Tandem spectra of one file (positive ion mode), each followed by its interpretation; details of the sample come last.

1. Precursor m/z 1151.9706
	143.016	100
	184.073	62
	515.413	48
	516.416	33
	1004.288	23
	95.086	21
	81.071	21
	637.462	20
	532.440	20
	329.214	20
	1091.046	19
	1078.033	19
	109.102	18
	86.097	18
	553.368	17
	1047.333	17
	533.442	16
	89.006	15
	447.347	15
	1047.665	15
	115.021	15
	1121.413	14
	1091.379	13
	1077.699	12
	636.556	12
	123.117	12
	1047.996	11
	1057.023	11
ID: By mass alone: 109.102 C8H13+, 95.086 C7H11+, 86.097 C5H12N+, 81.071 C6H9+. Formula: undetermined. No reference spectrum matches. Collision energy 25.

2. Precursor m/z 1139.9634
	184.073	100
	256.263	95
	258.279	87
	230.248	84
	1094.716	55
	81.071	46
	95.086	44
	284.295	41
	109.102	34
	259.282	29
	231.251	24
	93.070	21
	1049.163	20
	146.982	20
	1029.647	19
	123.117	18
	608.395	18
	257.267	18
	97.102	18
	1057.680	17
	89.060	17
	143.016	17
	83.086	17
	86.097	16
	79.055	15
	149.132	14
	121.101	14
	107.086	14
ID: By mass alone: 109.102 C8H13+, 107.086 C8H11+, 97.102 C7H13+, 95.086 C7H11+, 93.070 C7H9+, 89.060 C4H9O2+, 86.097 C5H12N+, 83.086 C6H11+, 81.071 C6H9+, 79.055 C6H7+. Formula: undetermined. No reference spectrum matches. Collision energy 25.

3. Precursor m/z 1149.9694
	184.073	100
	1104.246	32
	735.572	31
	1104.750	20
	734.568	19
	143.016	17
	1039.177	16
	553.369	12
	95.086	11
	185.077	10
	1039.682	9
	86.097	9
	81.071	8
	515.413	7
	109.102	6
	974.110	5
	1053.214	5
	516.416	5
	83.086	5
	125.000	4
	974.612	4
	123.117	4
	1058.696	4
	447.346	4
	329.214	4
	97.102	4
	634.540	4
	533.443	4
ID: By mass alone: 109.102 C8H13+, 95.086 C7H11+, 86.097 C5H12N+, 81.071 C6H9+. Formula: undetermined. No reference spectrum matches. Collision energy 25.

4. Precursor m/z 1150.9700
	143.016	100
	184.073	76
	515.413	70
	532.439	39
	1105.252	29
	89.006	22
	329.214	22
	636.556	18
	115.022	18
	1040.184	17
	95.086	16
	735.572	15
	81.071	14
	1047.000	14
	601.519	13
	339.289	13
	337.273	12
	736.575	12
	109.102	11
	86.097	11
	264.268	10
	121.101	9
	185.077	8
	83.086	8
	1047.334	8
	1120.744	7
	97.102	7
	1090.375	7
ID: By mass alone: 109.102 C8H13+, 97.102 C7H13+, 95.086 C7H11+, 86.097 C5H12N+, 83.086 C6H11+, 81.071 C6H9+. Formula: undetermined. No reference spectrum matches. Collision energy 25.

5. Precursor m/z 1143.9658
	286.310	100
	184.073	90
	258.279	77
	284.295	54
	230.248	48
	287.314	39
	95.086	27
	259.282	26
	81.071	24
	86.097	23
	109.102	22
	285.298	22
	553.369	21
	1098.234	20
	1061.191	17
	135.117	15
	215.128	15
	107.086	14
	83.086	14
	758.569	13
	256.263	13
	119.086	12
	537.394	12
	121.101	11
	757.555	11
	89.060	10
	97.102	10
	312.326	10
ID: By mass alone: 109.102 C8H13+, 107.086 C8H11+, 97.102 C7H13+, 95.086 C7H11+, 89.060 C4H9O2+, 86.097 C5H12N+, 83.086 C6H11+, 81.071 C6H9+. Formula: undetermined. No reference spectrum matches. Collision energy 25.

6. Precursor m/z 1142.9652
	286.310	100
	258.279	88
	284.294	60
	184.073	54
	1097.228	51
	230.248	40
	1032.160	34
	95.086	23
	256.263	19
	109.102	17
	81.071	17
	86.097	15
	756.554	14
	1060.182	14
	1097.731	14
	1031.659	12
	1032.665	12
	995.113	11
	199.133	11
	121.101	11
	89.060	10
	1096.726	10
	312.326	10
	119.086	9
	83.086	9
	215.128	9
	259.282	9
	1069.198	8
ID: By mass alone: 109.102 C8H13+, 95.086 C7H11+, 89.060 C4H9O2+, 86.097 C5H12N+, 83.086 C6H11+, 81.071 C6H9+. Formula: undetermined. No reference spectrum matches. Collision energy 25.

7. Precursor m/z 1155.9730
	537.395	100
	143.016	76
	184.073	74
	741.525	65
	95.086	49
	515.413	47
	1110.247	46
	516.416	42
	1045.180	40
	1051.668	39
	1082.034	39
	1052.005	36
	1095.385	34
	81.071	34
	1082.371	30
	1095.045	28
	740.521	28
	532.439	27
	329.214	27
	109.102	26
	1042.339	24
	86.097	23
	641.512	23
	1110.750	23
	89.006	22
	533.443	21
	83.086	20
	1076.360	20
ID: By mass alone: 109.102 C8H13+, 95.086 C7H11+, 86.097 C5H12N+, 83.086 C6H11+, 81.071 C6H9+. Formula: undetermined. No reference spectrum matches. Collision energy 25.

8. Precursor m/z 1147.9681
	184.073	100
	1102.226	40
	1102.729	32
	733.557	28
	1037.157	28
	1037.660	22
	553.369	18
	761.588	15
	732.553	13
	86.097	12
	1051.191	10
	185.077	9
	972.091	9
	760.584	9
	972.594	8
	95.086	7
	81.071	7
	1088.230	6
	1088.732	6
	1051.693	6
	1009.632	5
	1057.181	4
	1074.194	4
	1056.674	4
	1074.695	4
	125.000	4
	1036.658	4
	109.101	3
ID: By mass alone: 95.086 C7H11+, 86.097 C5H12N+, 81.071 C6H9+. Formula: undetermined. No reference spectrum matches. Collision energy 25.

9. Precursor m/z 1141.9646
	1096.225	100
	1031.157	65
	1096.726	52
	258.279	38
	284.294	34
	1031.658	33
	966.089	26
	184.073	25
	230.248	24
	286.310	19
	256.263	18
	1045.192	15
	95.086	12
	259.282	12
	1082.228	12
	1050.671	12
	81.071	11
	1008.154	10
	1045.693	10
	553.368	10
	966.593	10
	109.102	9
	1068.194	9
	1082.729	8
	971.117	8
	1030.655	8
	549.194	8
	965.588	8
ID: By mass alone: 109.102 C8H13+, 95.086 C7H11+, 81.071 C6H9+. Formula: undetermined. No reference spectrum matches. Collision energy 25.

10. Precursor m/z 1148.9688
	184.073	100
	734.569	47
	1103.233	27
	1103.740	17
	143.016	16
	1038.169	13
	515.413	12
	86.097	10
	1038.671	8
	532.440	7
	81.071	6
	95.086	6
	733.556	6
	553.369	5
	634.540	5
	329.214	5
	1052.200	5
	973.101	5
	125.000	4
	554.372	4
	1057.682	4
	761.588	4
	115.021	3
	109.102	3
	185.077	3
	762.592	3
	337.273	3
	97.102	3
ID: By mass alone: 95.086 C7H11+, 86.097 C5H12N+, 81.071 C6H9+. Formula: undetermined. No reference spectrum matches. Collision energy 25.

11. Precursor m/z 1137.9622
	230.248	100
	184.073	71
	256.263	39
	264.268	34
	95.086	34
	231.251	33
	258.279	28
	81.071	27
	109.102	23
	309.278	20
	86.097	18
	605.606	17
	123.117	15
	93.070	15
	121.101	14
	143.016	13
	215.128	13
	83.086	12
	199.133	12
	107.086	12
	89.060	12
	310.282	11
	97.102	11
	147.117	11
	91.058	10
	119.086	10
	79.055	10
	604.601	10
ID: By mass alone: 109.102 C8H13+, 107.086 C8H11+, 97.102 C7H13+, 95.086 C7H11+, 93.070 C7H9+, 89.060 C4H9O2+, 86.097 C5H12N+, 83.086 C6H11+, 81.071 C6H9+, 79.055 C6H7+. Formula: undetermined. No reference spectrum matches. Collision energy 25.

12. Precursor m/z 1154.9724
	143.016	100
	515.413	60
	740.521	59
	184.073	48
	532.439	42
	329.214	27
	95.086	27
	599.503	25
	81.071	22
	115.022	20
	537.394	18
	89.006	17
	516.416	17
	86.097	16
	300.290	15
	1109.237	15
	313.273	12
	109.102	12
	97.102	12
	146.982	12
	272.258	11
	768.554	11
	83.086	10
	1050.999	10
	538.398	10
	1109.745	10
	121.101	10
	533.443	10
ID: By mass alone: 109.102 C8H13+, 97.102 C7H13+, 95.086 C7H11+, 86.097 C5H12N+, 83.086 C6H11+, 81.071 C6H9+. Formula: undetermined. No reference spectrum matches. Collision energy 25.

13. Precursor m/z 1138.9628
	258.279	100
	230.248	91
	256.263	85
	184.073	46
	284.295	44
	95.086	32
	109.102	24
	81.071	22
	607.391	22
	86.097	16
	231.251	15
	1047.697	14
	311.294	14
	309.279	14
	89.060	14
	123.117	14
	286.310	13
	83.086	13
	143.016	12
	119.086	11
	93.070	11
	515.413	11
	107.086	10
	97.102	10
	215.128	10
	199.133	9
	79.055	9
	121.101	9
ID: By mass alone: 109.102 C8H13+, 107.086 C8H11+, 97.102 C7H13+, 95.086 C7H11+, 93.070 C7H9+, 89.060 C4H9O2+, 86.097 C5H12N+, 83.086 C6H11+, 81.071 C6H9+, 79.055 C6H7+. Formula: undetermined. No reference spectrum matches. Collision energy 25.

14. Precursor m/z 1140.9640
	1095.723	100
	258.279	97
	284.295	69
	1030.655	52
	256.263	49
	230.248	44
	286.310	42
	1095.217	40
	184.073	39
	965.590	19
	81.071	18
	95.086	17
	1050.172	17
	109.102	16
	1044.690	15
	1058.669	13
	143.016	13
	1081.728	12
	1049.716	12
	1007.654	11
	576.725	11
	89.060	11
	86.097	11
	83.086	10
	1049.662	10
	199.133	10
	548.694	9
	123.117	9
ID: By mass alone: 109.102 C8H13+, 95.086 C7H11+, 89.060 C4H9O2+, 86.097 C5H12N+, 83.086 C6H11+, 81.071 C6H9+. Formula: undetermined. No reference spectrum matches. Collision energy 25.

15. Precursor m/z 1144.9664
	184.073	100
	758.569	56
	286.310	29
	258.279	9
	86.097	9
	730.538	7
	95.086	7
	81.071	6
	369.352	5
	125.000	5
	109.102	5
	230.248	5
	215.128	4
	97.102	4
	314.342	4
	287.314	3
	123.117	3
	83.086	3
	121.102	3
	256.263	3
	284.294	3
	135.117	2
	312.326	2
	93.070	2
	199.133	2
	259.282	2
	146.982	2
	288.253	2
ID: By mass alone: 109.102 C8H13+, 95.086 C7H11+, 86.097 C5H12N+, 81.071 C6H9+. Formula: undetermined. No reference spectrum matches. Collision energy 25.

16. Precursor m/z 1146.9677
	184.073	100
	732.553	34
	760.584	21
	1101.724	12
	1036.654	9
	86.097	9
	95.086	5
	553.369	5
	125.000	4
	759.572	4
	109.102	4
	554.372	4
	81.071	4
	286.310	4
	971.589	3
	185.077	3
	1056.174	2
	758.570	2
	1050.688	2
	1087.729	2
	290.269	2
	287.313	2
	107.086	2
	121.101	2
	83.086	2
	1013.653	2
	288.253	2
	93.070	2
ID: By mass alone: 95.086 C7H11+, 86.097 C5H12N+. Formula: undetermined. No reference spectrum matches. Collision energy 25.

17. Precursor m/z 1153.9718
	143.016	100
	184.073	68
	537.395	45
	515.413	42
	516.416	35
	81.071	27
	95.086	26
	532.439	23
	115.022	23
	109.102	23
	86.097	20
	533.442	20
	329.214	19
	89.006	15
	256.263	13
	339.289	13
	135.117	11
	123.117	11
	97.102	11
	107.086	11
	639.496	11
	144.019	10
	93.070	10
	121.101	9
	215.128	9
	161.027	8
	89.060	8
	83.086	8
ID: By mass alone: 109.102 C8H13+, 107.086 C8H11+, 97.102 C7H13+, 95.086 C7H11+, 93.070 C7H9+, 89.060 C4H9O2+, 86.097 C5H12N+, 83.086 C6H11+, 81.071 C6H9+. Formula: undetermined. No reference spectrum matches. Collision energy 25.

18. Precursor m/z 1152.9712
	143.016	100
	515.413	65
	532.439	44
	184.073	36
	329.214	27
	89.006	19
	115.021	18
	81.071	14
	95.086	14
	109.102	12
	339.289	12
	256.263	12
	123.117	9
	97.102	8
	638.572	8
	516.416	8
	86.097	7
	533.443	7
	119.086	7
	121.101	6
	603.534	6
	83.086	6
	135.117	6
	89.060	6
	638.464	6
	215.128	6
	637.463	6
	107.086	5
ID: By mass alone: 109.102 C8H13+, 107.086 C8H11+, 97.102 C7H13+, 95.086 C7H11+, 89.060 C4H9O2+, 86.097 C5H12N+, 83.086 C6H11+, 81.071 C6H9+. Formula: undetermined. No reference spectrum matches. Collision energy 25.

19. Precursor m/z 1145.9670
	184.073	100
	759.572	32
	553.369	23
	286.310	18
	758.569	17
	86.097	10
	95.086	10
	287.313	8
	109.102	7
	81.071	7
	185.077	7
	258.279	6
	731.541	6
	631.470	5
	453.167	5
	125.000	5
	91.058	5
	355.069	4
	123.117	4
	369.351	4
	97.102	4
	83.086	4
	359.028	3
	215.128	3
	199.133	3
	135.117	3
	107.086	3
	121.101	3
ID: By mass alone: 109.102 C8H13+, 95.086 C7H11+, 86.097 C5H12N+, 81.071 C6H9+. Formula: undetermined. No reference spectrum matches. Collision energy 25.

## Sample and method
Sample origin: Mus musculus
Mass spectrometer: Thermo Q Exactive Plus Orbitrap
Treatment: 50 nm polystyrene nanoplastic
Material: liver
Time: 12 weeks
Dose: 100 mg/kg body weight weekly
Sample: chromatography: None (Direct infusion); condition: 50 nm
Project: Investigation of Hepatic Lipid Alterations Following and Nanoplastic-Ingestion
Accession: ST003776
